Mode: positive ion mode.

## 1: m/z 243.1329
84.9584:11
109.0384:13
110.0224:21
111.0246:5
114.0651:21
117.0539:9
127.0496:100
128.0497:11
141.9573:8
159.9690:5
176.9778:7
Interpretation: Likely formula C11H18N2O4 ([M+H]+, ion C11H19N2O4+). Confidence 0.90. Retention time: 66 s.
Peaks:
  109.0384 = C5H5N2O+
  110.0224 = C5H4NO2+
  117.0539 = C5H9O3+
  127.0496 = C5H7N2O2+
  128.0497 = C9H6N+

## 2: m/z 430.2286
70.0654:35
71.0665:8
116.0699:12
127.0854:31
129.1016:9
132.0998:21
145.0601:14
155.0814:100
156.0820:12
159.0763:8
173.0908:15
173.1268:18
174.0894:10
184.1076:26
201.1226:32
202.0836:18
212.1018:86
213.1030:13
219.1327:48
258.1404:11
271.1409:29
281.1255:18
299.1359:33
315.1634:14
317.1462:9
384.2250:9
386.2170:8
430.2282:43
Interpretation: Fragments with one fitting formula: 116.0699 C5H10NO2+, 70.0654 C4H8N+. Retention time: 147 s.

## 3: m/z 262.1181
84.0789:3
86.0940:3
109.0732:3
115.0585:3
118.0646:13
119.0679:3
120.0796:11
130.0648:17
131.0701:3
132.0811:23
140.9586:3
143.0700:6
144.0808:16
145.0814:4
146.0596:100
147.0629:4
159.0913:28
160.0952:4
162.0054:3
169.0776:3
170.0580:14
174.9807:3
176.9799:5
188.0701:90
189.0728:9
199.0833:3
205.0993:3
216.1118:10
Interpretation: Tentatively Glycyl-tryptophan, NCC(=O)NC(Cc1c[nH]c2ccccc12)C(=O)O or a related isomer (C13H15N3O3, [M+H]+). Likely class: Carboxylic acids and derivatives. Confidence 0.53. Retention time: 153 s.
Candidates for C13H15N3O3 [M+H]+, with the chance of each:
  Glycyl-tryptophan, NCC(=O)NC(Cc1c[nH]c2ccccc12)C(=O)O, p=0.41
  something else, p=0.59
Peaks:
  118.0646 = C8H8N+
  120.0796 = C8H10N+
  130.0648 = C9H8N+
  132.0811 = C9H10N+
  143.0700 = C7H11O3+
  144.0808 = C10H10N+
  146.0596 = C9H8NO+
  159.0913 = C10H11N2+
  170.0580 = C11H8NO+ (C2H8N2O2 lost)
  188.0701 = C11H10NO2+ (C2H6N2O lost)
  216.1118 = C12H14N3O+ (CH2O2 lost)

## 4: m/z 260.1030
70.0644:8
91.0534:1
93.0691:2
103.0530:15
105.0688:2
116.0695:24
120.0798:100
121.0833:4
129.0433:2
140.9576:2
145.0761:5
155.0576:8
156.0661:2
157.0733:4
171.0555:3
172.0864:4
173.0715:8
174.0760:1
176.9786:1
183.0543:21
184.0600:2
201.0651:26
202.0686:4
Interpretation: Formula candidates: C13H14N3O3+, score 0.78. Top candidate: [M+H]+ of C13H13N3O3. If C13H14N3O3+: fragment formulas: 201.0651 C11H9N2O2+, 183.0543 C11H7N2O+, 145.0761 C9H9N2+, 120.0798 C8H10N+, 116.0695 C5H10NO2+, 103.0530 C8H7+, 70.0644 C4H8N+. Retention time: 174 s.

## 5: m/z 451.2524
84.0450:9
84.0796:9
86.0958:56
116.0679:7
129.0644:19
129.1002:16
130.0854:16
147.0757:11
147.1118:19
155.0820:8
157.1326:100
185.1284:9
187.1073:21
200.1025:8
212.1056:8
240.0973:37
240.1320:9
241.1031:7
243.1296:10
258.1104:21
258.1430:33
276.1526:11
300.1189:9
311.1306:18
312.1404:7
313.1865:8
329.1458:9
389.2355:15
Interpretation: Fragments with one fitting formula: 86.0958 C5H12N+, 84.0796 C5H10N+, 84.0450 C4H6NO+. Retention time: 176 s.

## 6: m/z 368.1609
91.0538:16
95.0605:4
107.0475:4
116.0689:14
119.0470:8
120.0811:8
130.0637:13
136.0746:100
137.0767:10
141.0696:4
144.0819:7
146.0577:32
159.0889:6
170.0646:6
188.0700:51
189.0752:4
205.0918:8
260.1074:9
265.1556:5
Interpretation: Likely YW dipeptide, NC(Cc1ccc(O)cc1)C(=O)NC(Cc1c[nH]c2ccccc12)C(=O)O or a close isomer (C20H21N3O4, [M+H]+). Likely class: Carboxylic acids and derivatives. Confidence 0.73. Retention time: 189 s.
Candidates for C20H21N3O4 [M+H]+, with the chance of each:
  YW dipeptide, NC(Cc1ccc(O)cc1)C(=O)NC(Cc1c[nH]c2ccccc12)C(=O)O, p=0.73
  something else, p=0.27
Peaks:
  91.0538 = C7H7+
  95.0605 = C5H7N2+
  116.0689 = C5H10NO2+
  120.0811 = C8H10N+
  130.0637 = C9H8N+
  136.0746 = C8H10NO+
  141.0696 = C11H9+
  188.0700 = C11H10NO2+
  260.1074 = C18H14NO+

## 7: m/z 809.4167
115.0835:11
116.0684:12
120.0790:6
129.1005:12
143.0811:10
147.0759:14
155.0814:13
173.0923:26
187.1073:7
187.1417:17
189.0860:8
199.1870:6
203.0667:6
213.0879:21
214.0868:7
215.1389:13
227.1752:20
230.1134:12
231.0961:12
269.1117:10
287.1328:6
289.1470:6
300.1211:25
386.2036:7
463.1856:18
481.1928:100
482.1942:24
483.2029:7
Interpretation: Best ion formula, uncertain: C40H57N8O10+. This ion alone may not settle the call. Confidence 0.65. Retention time: 214 s.
Peaks:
  120.0790 = C8H10N+
  143.0811 = C6H11N2O2+
  147.0759 = C5H11N2O3+
  155.0814 = C7H11N2O2+
  173.0923 = C7H13N2O3+
  187.1073 = C8H15N2O3+
  213.0879 = C10H9N6+
  215.1389 = C10H19N2O3+
  227.1752 = C12H23N2O2+

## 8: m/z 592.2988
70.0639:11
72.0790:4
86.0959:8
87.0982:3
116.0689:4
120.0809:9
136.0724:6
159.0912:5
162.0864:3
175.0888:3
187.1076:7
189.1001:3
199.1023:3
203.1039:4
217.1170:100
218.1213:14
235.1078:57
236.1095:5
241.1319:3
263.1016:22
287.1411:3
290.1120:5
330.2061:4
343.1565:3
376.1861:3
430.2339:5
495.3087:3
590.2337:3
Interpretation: Likely formula C28H41N5O9 ([M+H]+, ion C28H42N5O9+). Confidence 0.81. Retention time: 222 s.
Candidates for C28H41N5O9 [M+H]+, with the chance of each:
  CC(C)CC(NC(=O)C(Cc1ccccc1)NC(=O)C(N)CC(=O)O)C(=O)N1CCCC1C(=O)NC(C(=O)O)C(C)O (in silico), p=0.07
  CCC(C)C(NC(=O)C(Cc1ccccc1)NC(=O)C(N)CC(=O)O)C(=O)N1CCCC1C(=O)NC(C(=O)O)C(C)O (in silico), p=0.06
  something else, p=0.87
Peaks:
  70.0639 = C4H8N+
  86.0959 = C5H12N+
  120.0809 = C8H10N+
  159.0912 = C10H11N2+
  187.1076 = C8H15N2O3+
  217.1170 = C9H17N2O4+
  235.1078 = C12H15N2O3+
  263.1016 = C13H15N2O4+
  290.1120 = C14H16N3O4+

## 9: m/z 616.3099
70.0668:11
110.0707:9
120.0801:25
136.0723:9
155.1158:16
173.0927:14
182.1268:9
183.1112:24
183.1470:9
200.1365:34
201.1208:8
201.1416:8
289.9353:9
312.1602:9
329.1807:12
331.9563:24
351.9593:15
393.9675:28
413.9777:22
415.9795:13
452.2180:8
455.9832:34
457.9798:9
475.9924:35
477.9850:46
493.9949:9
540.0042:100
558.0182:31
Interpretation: Fragments with one fitting formula: 120.0801 C8H10N+. Retention time: 225 s.

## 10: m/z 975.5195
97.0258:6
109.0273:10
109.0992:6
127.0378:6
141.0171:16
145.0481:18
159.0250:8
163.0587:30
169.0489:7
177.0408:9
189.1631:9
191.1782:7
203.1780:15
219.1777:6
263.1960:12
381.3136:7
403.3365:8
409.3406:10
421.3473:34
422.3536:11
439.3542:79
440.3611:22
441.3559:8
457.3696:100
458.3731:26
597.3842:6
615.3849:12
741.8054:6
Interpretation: Likely formula C48H78O20 ([M+H]+, ion C48H79O20+). Confidence 0.94. Retention time: 301 s.
Peaks:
  109.0273 = C6H5O2+
  127.0378 = C6H7O3+
  141.0171 = C6H5O4+
  145.0481 = C6H9O4+
  163.0587 = C6H11O5+
  169.0489 = C8H9O4+
  189.1631 = C14H21+
  191.1782 = C14H23+
  203.1780 = C15H23+
  381.3136 = C27H41O+
  403.3365 = C30H43+
  439.3542 = C30H47O2+
  440.3611 = C30H48O2+•
  597.3842 = C29H57O12+
  615.3849 = C36H55O8+

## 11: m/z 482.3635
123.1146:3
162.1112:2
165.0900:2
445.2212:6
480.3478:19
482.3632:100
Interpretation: Formula candidates: C31H48NO3+, score 0.54. Top candidate: [M+H]+ of C31H47NO3. If C31H48NO3+: main product ions: 165.0900 C10H13O2+, 162.1112 C7H16NO3+. Retention time: 318 s.

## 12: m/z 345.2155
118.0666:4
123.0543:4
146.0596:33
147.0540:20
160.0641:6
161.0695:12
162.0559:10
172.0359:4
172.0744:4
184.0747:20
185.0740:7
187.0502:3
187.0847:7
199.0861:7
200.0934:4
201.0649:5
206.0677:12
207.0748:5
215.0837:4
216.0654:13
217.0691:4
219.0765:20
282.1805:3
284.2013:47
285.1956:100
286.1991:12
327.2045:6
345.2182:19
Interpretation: Likely formula C20H28N2O3 ([M+H]+, ion C20H29N2O3+). Confidence 0.84. Retention time: 328 s.
Peaks:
  123.0543 = C6H7N2O+
  146.0596 = C9H8NO+
  147.0540 = C8H7N2O+
  161.0695 = C9H9N2O+
  184.0747 = C12H10NO+
  187.0847 = C11H11N2O+
  199.0861 = C12H11N2O+
  201.0649 = C11H9N2O2+
  206.0677 = C10H10N2O3+•
  207.0748 = C10H11N2O3+
  216.0654 = C12H10NO3+
  219.0765 = C11H11N2O3+
  284.2013 = C19H26NO+ (CH3NO2 lost)
  285.1956 = C18H25N2O+ (C2H4O2 lost)
  327.2045 = C20H27N2O2+ (H2O lost)
  345.2182 = precursor

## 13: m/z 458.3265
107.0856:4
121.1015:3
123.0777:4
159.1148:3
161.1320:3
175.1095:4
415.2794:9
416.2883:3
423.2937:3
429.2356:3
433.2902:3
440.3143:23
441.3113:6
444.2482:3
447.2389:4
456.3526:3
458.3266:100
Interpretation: Best ion formula, uncertain: C28H44NO4+. Confidence 0.77. Retention time: 372 s.
Peaks:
  107.0856 = C8H11+
  121.1015 = C9H13+
  159.1148 = C12H15+
  161.1320 = C12H17+
  175.1095 = C12H15O+
  415.2794 = C26H39O4+ (C2H5N lost)
  416.2883 = C26H40O4+•
  440.3143 = C28H42NO3+ (H2O lost)
  458.3266 = precursor

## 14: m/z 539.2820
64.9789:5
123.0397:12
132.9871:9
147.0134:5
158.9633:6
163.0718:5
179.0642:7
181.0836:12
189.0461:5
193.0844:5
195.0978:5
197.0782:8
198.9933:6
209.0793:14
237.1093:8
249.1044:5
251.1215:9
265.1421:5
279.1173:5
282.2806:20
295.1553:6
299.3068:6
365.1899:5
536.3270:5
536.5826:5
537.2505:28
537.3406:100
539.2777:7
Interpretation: Best ion formula, uncertain: C26H44NaO10+. This spectrum alone may not be enough to confirm it. Some main peaks are unassigned, so the spectrum may be mixed. Retention time: 704 s.

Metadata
Source: Acinonyx jubatus
Mass spectrometer: maXis
Treatment: diet change to new meat diet
Material: feces
Method: C18 positive ESI maXis
Time: DAY 17
Health: healthy
Data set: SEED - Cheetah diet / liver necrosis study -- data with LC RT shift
